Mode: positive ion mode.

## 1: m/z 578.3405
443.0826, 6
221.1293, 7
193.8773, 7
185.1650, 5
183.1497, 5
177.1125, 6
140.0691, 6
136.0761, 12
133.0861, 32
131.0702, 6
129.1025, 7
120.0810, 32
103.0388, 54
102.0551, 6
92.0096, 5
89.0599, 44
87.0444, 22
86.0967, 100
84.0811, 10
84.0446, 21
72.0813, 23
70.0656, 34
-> Small ions: 136.0761 C8H10NO+, 120.0810 C8H10N+, 103.0388 C4H7O3+, 102.0551 C4H8NO2+, 89.0599 C4H9O2+, 87.0444 C4H7O2+, 86.0967 C5H12N+, 84.0811 C5H10N+, 84.0446 C4H6NO+, 72.0813 C4H10N+, 70.0656 C4H8N+. Possible markers: 120.0810 (phenylalanine immonium), 89.0599 (polyethylene glycol unit), 86.0967 (leucine or isoleucine immonium). No confident formula. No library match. Eluted at 150 s.

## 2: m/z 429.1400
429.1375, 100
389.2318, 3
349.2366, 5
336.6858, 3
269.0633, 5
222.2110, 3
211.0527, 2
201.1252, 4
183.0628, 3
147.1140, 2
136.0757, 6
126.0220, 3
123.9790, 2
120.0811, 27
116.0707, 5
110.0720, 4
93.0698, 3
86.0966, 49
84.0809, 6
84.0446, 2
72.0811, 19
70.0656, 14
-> Small ions: 120.0811 C8H10N+, 116.0707 C5H10NO2+, 93.0698 C7H9+, 86.0966 C5H12N+, 84.0809 C5H10N+, 72.0811 C4H10N+, 70.0656 C4H8N+. Possible markers: 120.0811 (phenylalanine immonium), 86.0966 (leucine or isoleucine immonium), 70.0656 (proline immonium). Tentative formulas, best first: C20H21N4O7+ 0.18. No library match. Eluted at 145 s.

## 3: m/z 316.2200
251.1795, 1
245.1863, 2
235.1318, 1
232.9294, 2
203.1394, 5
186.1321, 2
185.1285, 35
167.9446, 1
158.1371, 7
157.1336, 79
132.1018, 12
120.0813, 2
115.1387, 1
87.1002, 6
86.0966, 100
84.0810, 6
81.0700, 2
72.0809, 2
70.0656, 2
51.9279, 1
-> C15H30N3O4+; most likely C15H29N3O4 as [M+H]+. No structure assigned. Eluted at 139 s.
Peaks: 84.0810 C5H10N+ | 86.0966 C5H12N+ | 132.1018 C6H14NO2+ | 157.1336 C8H17N2O+ | 185.1285 C9H17N2O2+ | 203.1394 C9H19N2O3+

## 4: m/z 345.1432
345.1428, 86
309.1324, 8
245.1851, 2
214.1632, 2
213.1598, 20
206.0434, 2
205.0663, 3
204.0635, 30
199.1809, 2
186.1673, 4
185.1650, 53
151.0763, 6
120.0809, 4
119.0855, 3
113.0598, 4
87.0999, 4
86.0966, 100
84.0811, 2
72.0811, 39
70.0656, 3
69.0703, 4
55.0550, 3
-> Best ion formula, uncertain: C18H21N2O5+. The call may need more than this one scan. Eluted at 143 s.
Peaks: 72.0811 C4H10N+ | 86.0966 C5H12N+ | 151.0763 C9H11O2+ | 345.1428 C18H21N2O5+ (precursor)
Candidates for C18H20N2O5 [M+H]+, with the chance of each: Tyr-Tyr, NC(Cc1ccc(O)cc1)C(=O)NC(Cc1ccc(O)cc1)C(=O)O 46% | none of these 54%

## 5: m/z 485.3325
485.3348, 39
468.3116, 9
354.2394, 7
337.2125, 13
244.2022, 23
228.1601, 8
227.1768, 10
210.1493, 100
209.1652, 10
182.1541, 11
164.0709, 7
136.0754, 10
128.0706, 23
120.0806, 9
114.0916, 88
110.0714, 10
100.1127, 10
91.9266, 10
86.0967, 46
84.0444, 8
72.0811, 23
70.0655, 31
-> Best ion formula, uncertain: C24H45N4O6+. The call may need more than this one scan. Eluted at 147 s.
Peaks: 70.0655 C4H8N+ | 72.0811 C4H10N+ | 84.0444 C4H6NO+ | 86.0967 C5H12N+ | 100.1127 C6H14N+ | 110.0714 C5H8N3+ | 114.0916 C6H12NO+ | 120.0806 C8H10N+ | 128.0706 C6H10NO2+ | 136.0754 C8H10NO+ | 164.0709 C9H10NO2+ | 182.1541 C11H20NO+ | 209.1652 C12H21N2O+ | 210.1493 C12H20NO2+ | 227.1768 C12H23N2O2+ | 228.1601 C12H22NO3+ | 244.2022 C12H26N3O2+ | 337.2125 C18H29N2O4+ | 354.2394 C18H32N3O4+ | 485.3348 C24H45N4O6+ (precursor)

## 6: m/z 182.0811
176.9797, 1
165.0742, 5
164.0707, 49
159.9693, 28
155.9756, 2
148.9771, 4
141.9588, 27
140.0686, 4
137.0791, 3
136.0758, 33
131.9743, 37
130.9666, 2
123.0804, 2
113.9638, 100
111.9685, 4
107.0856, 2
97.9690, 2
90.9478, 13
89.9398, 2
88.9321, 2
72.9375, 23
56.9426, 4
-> Best ion formula, uncertain: C9H12NO3+. Much of the strong signal is not assigned to this ion. Eluted at 144 s.

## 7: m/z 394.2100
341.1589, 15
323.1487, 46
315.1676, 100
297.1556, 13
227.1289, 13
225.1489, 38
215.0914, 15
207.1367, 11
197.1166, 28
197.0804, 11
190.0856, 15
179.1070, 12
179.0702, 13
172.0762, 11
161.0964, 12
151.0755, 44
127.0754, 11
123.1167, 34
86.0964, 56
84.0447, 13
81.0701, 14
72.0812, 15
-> Small ions: 123.1167 C9H15+, 86.0964 C5H12N+, 84.0447 C4H6NO+, 81.0701 C6H9+, 72.0812 C4H10N+. Possible markers: 86.0964 (leucine or isoleucine immonium). No confident formula. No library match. Eluted at 160 s.

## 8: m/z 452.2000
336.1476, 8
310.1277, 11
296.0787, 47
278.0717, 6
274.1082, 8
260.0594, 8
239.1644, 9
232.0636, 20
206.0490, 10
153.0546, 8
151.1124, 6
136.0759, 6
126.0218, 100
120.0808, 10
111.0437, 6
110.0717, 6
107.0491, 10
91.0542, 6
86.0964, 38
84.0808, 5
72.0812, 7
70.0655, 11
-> Small ions: 151.1124 C10H15O+, 120.0808 C8H10N+, 91.0542 C7H7+, 86.0964 C5H12N+, 72.0812 C4H10N+, 70.0655 C4H8N+. Possible markers: 86.0964 (leucine or isoleucine immonium). No confident formula. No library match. Eluted at 165 s.

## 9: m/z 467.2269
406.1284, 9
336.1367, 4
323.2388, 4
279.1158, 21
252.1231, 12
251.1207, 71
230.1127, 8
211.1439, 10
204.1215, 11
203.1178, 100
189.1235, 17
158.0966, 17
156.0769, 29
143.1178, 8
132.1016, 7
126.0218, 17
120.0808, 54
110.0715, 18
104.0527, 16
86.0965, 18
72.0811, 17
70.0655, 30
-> Small ions: 158.0966 C11H12N+, 120.0808 C8H10N+, 86.0965 C5H12N+, 72.0811 C4H10N+, 70.0655 C4H8N+. Possible markers: 120.0808 (phenylalanine immonium), 86.0965 (leucine or isoleucine immonium), 70.0655 (proline immonium). No confident formula. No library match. Eluted at 170 s.

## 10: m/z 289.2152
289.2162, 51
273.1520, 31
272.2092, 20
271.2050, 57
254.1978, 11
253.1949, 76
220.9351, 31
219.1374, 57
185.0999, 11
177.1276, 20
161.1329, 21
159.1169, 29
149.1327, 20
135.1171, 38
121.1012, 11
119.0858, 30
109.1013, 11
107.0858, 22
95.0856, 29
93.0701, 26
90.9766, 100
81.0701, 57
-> The ion is C19H29O2+. Another ion of the same compound would help confirm this. Eluted at 168 s.
Peaks: 81.0701 C6H9+ | 93.0701 C7H9+ | 95.0856 C7H11+ | 107.0858 C8H11+ | 109.1013 C8H13+ | 119.0858 C9H11+ | 121.1012 C9H13+ | 135.1171 C10H15+ | 149.1327 C11H17+ | 159.1169 C12H15+ | 161.1329 C12H17+ | 177.1276 C12H17O+ | 219.1374 C14H19O2+ (C5H10 lost) | 253.1949 C19H25+ (2 H2O lost) | 271.2050 C19H27O+ (H2O lost) | 289.2162 C19H29O2+ (precursor)

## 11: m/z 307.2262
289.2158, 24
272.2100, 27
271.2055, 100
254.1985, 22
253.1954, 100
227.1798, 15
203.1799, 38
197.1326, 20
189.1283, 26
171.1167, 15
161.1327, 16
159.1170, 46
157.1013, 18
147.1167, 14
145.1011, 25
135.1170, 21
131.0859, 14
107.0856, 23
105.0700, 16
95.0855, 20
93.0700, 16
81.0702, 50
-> Mass differences fit H2O to 289.2158, 2 H2O to 271.2055, 3 H2O to 253.1954. Small ions: 161.1327 C12H17+, 159.1170 C12H15+, 147.1167 C11H15+, 145.1011 C11H13+, 135.1170 C10H15+, 131.0859 C10H11+, 107.0856 C8H11+, 105.0700 C8H9+, 95.0855 C7H11+, 93.0700 C7H9+, 81.0702 C6H9+. No confident formula. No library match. Eluted at 145 s.

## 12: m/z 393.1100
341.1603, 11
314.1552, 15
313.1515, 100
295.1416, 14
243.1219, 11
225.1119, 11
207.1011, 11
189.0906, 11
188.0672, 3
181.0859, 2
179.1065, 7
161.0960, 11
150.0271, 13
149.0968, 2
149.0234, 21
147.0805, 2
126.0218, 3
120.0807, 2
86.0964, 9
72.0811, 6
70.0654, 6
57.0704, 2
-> Small ions: 86.0964 C5H12N+, 72.0811 C4H10N+, 70.0654 C4H8N+. No confident formula. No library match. Eluted at 157 s.

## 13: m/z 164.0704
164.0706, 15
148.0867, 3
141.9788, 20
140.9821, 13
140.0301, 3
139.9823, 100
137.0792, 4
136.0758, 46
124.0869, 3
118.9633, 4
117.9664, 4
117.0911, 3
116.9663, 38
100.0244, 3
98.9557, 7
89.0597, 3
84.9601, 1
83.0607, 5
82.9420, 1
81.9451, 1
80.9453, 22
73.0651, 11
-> Best ion formula, uncertain: C9H10NO2+. A better scan would help confirm this. Much of the strong signal is not assigned to this ion. Eluted at 143 s.

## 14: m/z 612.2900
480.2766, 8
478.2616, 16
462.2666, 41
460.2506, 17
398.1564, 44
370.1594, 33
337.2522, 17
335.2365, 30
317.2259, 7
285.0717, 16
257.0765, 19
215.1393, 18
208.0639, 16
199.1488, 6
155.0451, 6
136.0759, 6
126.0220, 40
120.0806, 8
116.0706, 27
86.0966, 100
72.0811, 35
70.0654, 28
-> Small ions: 155.0451 C6H7N2O3+, 120.0806 C8H10N+, 116.0706 C5H10NO2+, 86.0966 C5H12N+, 72.0811 C4H10N+, 70.0654 C4H8N+. Possible markers: 86.0966 (leucine or isoleucine immonium), 70.0654 (proline immonium). No confident formula. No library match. Eluted at 164 s.

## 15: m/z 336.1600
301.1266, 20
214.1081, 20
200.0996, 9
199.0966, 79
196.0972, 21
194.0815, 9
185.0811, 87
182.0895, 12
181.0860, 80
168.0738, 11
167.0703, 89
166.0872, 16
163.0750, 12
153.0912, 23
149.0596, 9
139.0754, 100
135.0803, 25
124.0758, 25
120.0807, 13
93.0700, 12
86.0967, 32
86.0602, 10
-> Small ions: 166.0872 C9H12NO2+, 120.0807 C8H10N+, 93.0700 C7H9+, 86.0967 C5H12N+, 86.0602 C4H8NO+. Possible markers: 86.0967 (leucine or isoleucine immonium). No confident formula. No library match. Eluted at 142 s.

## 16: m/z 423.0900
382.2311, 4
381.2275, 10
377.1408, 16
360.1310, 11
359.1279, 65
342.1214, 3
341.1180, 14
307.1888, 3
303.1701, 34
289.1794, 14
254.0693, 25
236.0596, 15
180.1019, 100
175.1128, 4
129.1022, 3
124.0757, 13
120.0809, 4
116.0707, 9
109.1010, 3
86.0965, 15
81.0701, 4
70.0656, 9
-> Likely metal adduct ion. Eluted at 164 s.

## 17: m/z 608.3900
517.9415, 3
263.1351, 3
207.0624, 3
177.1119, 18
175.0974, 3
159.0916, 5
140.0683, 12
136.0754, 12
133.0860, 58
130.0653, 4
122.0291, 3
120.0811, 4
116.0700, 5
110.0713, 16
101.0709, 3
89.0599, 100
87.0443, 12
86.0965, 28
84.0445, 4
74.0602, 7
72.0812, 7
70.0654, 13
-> Best ion formula, uncertain: C26H58NO14+. Eluted at 152 s.
Peaks: 87.0443 C4H7O2+ | 89.0599 C4H9O2+ | 133.0860 C6H13O3+ | 177.1119 C8H17O4+

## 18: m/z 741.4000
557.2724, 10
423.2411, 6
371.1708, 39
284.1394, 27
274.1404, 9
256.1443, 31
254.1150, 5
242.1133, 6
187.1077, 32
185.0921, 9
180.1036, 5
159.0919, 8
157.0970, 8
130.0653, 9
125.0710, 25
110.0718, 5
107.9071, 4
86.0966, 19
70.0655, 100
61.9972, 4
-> Small ions: 159.0919 C10H11N2+, 130.0653 C9H8N+, 86.0966 C5H12N+, 70.0655 C4H8N+. Possible markers: 86.0966 (leucine or isoleucine immonium), 70.0655 (proline immonium). No confident formula. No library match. Eluted at 164 s.

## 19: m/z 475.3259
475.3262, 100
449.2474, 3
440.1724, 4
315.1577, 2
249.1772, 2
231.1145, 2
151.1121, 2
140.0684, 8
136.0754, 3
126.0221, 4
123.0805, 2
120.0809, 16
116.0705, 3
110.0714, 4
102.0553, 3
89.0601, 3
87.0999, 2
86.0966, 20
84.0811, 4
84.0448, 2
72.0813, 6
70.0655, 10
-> [M+Na]+ of C24H44N4O4; best candidate, uncertain: O=C1CCCCC(=O)NCCCCCCNC(=O)CCCCC(=O)NCCCCCCN1. Another ion of the same compound would help confirm this. Eluted at 151 s.
Peaks: 70.0655 C4H8N+ | 72.0813 C4H10N+ | 84.0448 C4H6NO+ | 84.0811 C5H10N+ | 86.0966 C5H12N+ | 102.0553 C4H8NO2+ | 110.0714 C5H8N3+ | 116.0705 C5H10NO2+ | 120.0809 C8H10N+ | 123.0805 C8H11O+ | 136.0754 C8H10NO+ | 140.0684 C5H11NNaO2+ | 151.1121 C10H15O+ | 315.1577 C17H24NaO4+ | 475.3262 C24H44N4NaO4+ (precursor)

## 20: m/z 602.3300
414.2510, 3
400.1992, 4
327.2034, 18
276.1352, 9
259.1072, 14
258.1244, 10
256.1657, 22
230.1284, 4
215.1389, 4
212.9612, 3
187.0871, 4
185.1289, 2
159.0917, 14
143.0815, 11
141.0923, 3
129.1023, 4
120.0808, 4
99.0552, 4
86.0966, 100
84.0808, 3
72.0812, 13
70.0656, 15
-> C29H44N7O7+; most likely C29H43N7O7 as [M+H]+. No structure assigned. Eluted at 156 s.
Peaks: 70.0656 C4H8N+ | 72.0812 C4H10N+ | 86.0966 C5H12N+ | 143.0815 C6H11N2O2+ | 159.0917 C10H11N2+ | 256.1657 C12H22N3O3+ | 258.1244 C14H16N3O2+ | 259.1072 C14H15N2O3+ | 276.1352 C14H18N3O3+ | 327.2034 C15H27N4O4+ | 400.1992 C20H26N5O4+
Candidates for C29H43N7O7 [M+H]+, with the chance of each: CC(C)CC(NC(=O)C(C)NC(=O)C(C)N)C(=O)NC(C)C(=O)NC(Cc1c[nH]c2ccccc12)C(=O)NC(C)C(=O)O (in silico) 17% | none of these 83%

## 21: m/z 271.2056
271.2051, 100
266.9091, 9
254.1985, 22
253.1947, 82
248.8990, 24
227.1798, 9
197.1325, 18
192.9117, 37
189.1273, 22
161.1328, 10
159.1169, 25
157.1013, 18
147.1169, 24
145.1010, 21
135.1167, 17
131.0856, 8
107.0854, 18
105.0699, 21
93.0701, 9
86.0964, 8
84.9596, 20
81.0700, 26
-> Mass differences fit H2O to 253.1947. Small ions: 161.1328 C12H17+, 159.1169 C12H15+, 157.1013 C12H13+, 147.1169 C11H15+, 145.1010 C11H13+, 135.1167 C10H15+, 131.0856 C10H11+, 107.0854 C8H11+, 105.0699 C8H9+, 93.0701 C7H9+, 81.0700 C6H9+. No confident formula. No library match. Eluted at 168 s.

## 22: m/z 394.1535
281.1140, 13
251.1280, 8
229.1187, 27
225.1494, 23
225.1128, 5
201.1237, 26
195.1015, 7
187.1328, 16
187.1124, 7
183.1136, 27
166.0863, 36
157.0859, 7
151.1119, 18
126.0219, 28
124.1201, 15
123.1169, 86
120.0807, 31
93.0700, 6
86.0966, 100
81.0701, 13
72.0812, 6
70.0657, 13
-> Small ions: 123.1169 C9H15+, 120.0807 C8H10N+, 93.0700 C7H9+, 86.0966 C5H12N+, 81.0701 C6H9+, 72.0812 C4H10N+, 70.0657 C4H8N+. Possible markers: 120.0807 (phenylalanine immonium), 86.0966 (leucine or isoleucine immonium). No confident formula. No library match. Eluted at 145 s.

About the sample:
Organism: Mus musculus
Mass spectrometer: Q Exactive
Preparation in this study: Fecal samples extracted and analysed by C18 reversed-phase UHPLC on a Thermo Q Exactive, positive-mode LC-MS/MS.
Treatment: sleep disruption
Material: feces
Strain: C57BL/6N
Latitude and longitude as deposited: 42.06 N, 87.67 W
Method: C18 RP UHPLC, Q Exactive, positive mode
Medium: high-fat diet
Time: day 4 of sleep disruption
Project: ONR MouseStudy
Tags: Sleep Disruption
Accession: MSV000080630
